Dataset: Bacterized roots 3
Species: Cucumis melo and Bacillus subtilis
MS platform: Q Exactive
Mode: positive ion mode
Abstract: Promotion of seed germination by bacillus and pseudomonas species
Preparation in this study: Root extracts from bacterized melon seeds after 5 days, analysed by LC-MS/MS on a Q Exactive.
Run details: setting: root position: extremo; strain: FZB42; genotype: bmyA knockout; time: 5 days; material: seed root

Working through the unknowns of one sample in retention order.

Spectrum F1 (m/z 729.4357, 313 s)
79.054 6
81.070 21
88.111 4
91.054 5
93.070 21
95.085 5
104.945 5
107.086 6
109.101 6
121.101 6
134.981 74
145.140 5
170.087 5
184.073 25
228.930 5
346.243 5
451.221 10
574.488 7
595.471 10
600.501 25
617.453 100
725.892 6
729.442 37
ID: By mass alone: 121.101 C9H13+, 109.101 C8H13+, 107.086 C8H11+, 93.070 C7H9+, 81.070 C6H9+, 79.054 C6H7+.

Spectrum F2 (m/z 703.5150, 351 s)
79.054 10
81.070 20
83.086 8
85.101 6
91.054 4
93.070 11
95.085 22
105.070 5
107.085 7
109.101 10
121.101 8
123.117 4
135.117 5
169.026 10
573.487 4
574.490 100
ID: By mass alone: 135.117 C10H15+, 121.101 C9H13+, 109.101 C8H13+, 107.085 C8H11+, 95.085 C7H11+, 93.070 C7H9+, 85.101 C6H13+, 83.086 C6H11+, 81.070 C6H9+, 79.054 C6H7+.

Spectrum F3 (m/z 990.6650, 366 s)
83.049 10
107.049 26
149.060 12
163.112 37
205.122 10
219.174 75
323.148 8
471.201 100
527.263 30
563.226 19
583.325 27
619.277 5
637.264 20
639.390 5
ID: By mass alone: 163.112 C11H15O+, 107.049 C7H7O+, 83.049 C5H7O+.

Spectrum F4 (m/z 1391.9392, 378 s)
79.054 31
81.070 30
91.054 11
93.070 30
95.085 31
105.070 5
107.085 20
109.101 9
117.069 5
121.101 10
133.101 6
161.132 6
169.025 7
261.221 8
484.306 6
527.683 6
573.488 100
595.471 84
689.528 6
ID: Composition C76H138NaO16P2+; not identified further. This ion alone may not settle the call. Some main peaks are unassigned, so the spectrum may be mixed.

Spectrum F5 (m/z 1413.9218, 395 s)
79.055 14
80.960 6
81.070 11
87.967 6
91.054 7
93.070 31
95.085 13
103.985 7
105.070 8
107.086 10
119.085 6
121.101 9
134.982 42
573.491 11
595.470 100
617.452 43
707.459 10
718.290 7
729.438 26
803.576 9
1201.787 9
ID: Ion formula probably C80H135O16P2+. This ion alone may not settle the call. Some main peaks are unassigned, so the spectrum may be mixed.
